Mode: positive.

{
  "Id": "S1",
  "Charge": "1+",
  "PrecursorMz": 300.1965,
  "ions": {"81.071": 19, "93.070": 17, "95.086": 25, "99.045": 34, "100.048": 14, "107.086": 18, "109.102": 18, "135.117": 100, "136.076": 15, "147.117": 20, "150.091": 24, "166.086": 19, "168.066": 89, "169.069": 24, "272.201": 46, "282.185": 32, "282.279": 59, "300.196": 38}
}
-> Fragments with one fitting formula: 147.117 C11H15+, 109.102 C8H13+, 107.086 C8H11+, 99.045 C5H7O2+, 95.086 C7H11+, 93.070 C7H9+, 81.071 C6H9+. RT 2113 s.

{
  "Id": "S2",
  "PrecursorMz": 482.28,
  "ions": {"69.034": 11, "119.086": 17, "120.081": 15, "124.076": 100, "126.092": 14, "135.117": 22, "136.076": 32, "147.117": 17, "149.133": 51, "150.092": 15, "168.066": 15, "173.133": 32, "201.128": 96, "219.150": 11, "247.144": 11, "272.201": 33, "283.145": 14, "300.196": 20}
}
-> Fragments with one fitting formula: 147.117 C11H15+, 126.092 C7H12NO+, 124.076 C7H10NO+, 120.081 C8H10N+, 119.086 C9H11+, 69.034 C4H5O+. RT 2113 s.

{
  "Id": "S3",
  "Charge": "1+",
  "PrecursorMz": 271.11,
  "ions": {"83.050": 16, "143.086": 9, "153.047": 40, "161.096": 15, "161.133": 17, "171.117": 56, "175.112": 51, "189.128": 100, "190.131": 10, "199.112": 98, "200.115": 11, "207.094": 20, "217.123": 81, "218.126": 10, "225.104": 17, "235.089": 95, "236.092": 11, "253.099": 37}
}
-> Fragments with one fitting formula: 171.117 C13H15+, 161.133 C12H17+, 143.086 C11H11+, 83.050 C5H7O+. RT 2114 s.

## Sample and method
Sample origin: Aspergillus aculeatus
Acquired on: Q Exactive
Project: FAC-MS A terreus
